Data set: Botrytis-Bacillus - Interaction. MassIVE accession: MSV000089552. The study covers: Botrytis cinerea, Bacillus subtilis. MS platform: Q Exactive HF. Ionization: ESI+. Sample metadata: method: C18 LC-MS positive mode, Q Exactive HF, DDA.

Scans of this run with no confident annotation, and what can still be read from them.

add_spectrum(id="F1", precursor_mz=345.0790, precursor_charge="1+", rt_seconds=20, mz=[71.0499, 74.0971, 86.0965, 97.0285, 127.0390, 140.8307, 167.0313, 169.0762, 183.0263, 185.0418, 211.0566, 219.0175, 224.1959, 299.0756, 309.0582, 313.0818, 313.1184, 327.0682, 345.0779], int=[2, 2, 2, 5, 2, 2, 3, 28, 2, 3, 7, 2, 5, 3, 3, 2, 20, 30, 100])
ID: Mass differences fit H2O to 327.0682. By mass alone: 127.0390 C6H7O3+, 97.0285 C5H5O2+, 86.0965 C5H12N+, 74.0971 C4H12N+.

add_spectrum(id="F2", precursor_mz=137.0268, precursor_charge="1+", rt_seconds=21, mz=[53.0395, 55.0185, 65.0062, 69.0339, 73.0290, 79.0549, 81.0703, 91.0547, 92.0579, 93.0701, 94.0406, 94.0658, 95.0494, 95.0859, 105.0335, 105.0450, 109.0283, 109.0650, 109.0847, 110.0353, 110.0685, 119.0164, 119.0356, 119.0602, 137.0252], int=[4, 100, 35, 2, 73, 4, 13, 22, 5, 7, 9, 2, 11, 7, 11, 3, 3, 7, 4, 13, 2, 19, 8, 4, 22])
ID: Likely formula C4H8O3S ([M+H]+, ion C4H9O3S+). This spectrum alone may not be enough to confirm it.
Ranked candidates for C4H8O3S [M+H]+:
  3-methylsulfinylpropanoic acid, C[S+]([O-])CCC(=O)O (51%)
  none of these (49%)
Annotated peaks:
  119.0164 = C4H7O2S+
  73.0290 = C3H5O2+
  65.0062 = CH5OS+
  55.0185 = C3H3O+
  53.0395 = C4H5+

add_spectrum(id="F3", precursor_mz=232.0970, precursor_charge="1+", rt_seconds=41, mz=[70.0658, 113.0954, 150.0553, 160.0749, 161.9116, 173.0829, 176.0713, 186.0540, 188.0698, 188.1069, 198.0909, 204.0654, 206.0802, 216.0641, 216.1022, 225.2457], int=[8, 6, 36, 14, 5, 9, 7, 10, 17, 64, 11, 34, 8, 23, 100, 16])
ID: Ion formula probably C13H14NO3+.

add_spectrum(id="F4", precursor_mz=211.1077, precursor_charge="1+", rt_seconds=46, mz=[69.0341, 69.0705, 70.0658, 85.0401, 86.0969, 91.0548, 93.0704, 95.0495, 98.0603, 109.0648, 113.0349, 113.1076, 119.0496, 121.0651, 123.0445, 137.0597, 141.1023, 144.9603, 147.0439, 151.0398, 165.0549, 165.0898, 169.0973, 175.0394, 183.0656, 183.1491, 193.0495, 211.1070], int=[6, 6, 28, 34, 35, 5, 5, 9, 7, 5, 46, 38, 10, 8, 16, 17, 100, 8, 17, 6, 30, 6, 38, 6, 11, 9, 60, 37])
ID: Ion formula probably C10H15N2O3+.
Annotated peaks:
  211.1070 = C10H15N2O3+ precursor
  169.0973 = C8H13N2O2+
  165.0549 = C9H9O3+
  151.0398 = C8H7O3+
  147.0439 = C9H7O2+
  141.1023 = C7H13N2O+
  137.0597 = C8H9O2+
  123.0445 = C7H7O2+
  121.0651 = C8H9O+
  119.0496 = C8H7O+
  113.1076 = C6H13N2+
  113.0349 = C4H5N2O2+
  109.0648 = C7H9O+
  98.0603 = C5H8NO+
  95.0495 = C6H7O+
  93.0704 = C7H9+
  91.0548 = C7H7+
  86.0969 = C5H12N+
  85.0401 = C3H5N2O+
  70.0658 = C4H8N+
  69.0705 = C5H9+
  69.0341 = C4H5O+

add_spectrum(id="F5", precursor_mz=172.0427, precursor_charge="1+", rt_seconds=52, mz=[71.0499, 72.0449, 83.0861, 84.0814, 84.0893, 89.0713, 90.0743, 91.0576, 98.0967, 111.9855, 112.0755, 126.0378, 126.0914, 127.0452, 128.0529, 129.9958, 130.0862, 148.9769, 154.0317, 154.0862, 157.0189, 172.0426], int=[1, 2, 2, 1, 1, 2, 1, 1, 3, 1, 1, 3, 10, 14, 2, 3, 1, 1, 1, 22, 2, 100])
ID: Ion formula probably C7H10NO2S+.

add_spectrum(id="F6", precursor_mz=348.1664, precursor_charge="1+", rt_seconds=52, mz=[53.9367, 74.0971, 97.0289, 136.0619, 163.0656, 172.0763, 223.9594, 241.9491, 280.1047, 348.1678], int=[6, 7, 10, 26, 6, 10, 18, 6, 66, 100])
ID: Formula candidates: C16H22N5O4+ (58% of fragment height). Mass differences fit C5H8 to 280.1047. By mass alone: 136.0619 C5H6N5+, 97.0289 C5H5O2+.

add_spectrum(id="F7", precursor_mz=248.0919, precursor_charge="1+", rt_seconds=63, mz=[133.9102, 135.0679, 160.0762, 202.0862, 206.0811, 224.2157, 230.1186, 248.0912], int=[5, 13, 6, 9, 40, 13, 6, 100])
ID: Likely formula C13H13NO4 ([M+H]+, ion C13H14NO4+).
Annotated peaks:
  248.0912 = C13H14NO4+ precursor
  206.0811 = C11H12NO3+
  202.0862 = C12H12NO2+
  160.0762 = C10H10NO+
  135.0679 = C8H9NO+•

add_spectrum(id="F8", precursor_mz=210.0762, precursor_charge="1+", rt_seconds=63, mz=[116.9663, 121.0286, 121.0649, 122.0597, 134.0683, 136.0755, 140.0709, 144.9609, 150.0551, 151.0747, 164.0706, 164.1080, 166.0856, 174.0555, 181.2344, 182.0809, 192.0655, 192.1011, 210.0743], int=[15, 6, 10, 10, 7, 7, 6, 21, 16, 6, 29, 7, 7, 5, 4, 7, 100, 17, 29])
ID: Likely formula C10H11NO4 ([M+H]+, ion C10H12NO4+).
Annotated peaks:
  210.0743 = C10H12NO4+ precursor
  192.0655 = C10H10NO3+
  182.0809 = C9H12NO3+
  174.0555 = C10H8NO2+
  164.0706 = C9H10NO2+
  151.0747 = C9H11O2+
  150.0551 = C8H8NO2+
  140.0709 = C7H10NO2+
  136.0755 = C8H10NO+
  122.0597 = C7H8NO+
  121.0649 = C8H9O+
  121.0286 = C7H5O2+

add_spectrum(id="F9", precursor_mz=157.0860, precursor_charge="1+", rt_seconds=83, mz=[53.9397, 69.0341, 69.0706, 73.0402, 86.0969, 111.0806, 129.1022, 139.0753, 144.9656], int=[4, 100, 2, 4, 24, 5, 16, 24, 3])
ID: Mass differences fit H2O to 139.0753. By mass alone: 69.0341 C4H5O+.

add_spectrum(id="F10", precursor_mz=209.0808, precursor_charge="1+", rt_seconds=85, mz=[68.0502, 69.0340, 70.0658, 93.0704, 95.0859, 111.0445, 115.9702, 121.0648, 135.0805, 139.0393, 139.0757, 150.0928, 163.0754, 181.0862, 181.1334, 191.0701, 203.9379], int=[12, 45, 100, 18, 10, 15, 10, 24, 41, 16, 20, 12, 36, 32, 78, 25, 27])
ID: Mass differences fit H2O to 191.0701, CO to 181.0862, CH2O2 to 163.0754, C2H2O3 to 135.0805. By mass alone: 139.0757 C8H11O2+, 139.0393 C7H7O3+, 135.0805 C9H11O+, 121.0648 C8H9O+, 111.0445 C6H7O2+, 95.0859 C7H11+, 93.0704 C7H9+, 70.0658 C4H8N+, 69.0340 C4H5O+.

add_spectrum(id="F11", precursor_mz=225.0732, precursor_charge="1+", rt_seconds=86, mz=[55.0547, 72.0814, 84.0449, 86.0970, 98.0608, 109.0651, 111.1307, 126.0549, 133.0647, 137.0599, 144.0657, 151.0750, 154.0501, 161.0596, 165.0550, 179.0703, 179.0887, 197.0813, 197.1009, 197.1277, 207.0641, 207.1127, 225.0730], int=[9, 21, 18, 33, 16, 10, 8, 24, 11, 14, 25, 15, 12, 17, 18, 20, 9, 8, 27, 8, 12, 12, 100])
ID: Mass differences fit H2O to 207.0641. By mass alone: 154.0501 C7H8NO3+, 144.0657 C6H10NO3+, 109.0651 C7H9O+, 55.0547 C4H7+.

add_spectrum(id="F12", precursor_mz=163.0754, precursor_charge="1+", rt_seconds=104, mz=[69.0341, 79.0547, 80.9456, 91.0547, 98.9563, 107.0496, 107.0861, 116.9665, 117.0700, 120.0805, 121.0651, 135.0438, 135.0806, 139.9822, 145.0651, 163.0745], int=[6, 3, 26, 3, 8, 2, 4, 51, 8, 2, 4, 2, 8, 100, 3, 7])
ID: Composition C10H11O2+; not identified further. Another ion of the same compound would help confirm this. Much of the strong signal is not assigned to this ion.

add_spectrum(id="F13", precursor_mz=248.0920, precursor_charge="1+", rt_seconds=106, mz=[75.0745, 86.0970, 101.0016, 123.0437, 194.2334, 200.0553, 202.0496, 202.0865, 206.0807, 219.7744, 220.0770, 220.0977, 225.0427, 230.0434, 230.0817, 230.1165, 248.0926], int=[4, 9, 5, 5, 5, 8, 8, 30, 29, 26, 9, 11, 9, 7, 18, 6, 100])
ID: Ion formula probably C13H14NO4+.
Annotated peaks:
  248.0926 = C13H14NO4+ precursor
  230.0817 = C13H12NO3+
  220.0977 = C12H14NO3+
  206.0807 = C11H12NO3+
  202.0865 = C12H12NO2+
  202.0496 = C11H8NO3+
  123.0437 = C7H7O2+

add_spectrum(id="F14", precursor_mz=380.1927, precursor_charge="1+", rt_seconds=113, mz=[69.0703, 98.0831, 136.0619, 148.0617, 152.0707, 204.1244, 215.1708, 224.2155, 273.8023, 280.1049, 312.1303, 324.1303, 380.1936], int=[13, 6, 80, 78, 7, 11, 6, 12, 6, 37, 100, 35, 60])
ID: Ion formula probably C17H26N5O5+.
Annotated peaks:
  380.1936 = C17H26N5O5+ precursor
  324.1303 = C13H18N5O5+
  312.1303 = C12H18N5O5+
  280.1049 = C11H14N5O4+
  152.0707 = C8H10NO2+
  136.0619 = C5H6N5+
  69.0703 = C5H9+

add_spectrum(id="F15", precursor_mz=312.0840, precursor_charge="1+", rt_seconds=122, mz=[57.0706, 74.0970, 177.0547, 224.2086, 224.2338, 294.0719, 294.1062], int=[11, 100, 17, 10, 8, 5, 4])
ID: Ion formula probably C15H15NNaO5+. Another ion of the same compound would help confirm this.

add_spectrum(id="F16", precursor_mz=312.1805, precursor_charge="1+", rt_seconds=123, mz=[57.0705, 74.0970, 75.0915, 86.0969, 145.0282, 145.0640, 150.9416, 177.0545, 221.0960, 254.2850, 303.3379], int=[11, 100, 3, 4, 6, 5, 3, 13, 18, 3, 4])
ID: Ion formula probably C16H26NO5+.
Annotated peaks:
  145.0282 = C9H5O2+
  74.0970 = C4H12N+
  57.0705 = C4H9+

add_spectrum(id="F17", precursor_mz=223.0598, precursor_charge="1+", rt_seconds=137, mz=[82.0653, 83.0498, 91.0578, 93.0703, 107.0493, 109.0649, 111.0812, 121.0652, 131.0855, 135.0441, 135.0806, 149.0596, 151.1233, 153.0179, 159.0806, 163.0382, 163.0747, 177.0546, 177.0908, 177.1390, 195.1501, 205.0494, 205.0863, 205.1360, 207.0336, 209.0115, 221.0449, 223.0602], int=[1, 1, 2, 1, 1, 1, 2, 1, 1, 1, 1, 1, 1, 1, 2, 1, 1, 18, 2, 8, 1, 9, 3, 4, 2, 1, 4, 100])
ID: Likely formula C11H10O5 ([M+H]+, ion C11H11O5+).
Annotated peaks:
  223.0602 = C11H11O5+ precursor
  205.0494 = C11H9O4+
  177.0546 = C10H9O3+
  153.0179 = C7H5O4+
  149.0596 = C9H9O2+
  135.0806 = C9H11O+
  135.0441 = C8H7O2+
  121.0652 = C8H9O+
  109.0649 = C7H9O+
  107.0493 = C7H7O+
  93.0703 = C7H9+
  83.0498 = C5H7O+

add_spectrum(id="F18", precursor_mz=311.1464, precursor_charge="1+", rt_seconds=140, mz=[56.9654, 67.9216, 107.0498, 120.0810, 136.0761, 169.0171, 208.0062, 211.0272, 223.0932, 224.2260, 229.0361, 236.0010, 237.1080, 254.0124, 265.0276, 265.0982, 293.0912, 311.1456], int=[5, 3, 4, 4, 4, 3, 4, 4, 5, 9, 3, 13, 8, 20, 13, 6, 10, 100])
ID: By mass alone: 136.0761 C8H10NO+, 120.0810 C8H10N+, 107.0498 C7H7O+.

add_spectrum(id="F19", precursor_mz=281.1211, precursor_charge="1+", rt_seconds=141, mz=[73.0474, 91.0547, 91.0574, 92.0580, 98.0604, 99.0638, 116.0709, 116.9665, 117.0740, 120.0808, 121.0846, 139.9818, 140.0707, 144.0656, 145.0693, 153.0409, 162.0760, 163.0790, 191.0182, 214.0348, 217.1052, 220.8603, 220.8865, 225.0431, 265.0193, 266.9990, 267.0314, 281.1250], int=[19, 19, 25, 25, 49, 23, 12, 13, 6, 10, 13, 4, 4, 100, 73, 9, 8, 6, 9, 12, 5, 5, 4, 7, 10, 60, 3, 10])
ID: Ion formula probably C14H18NO5+. The selected precursor is its M+1 isotope peak.
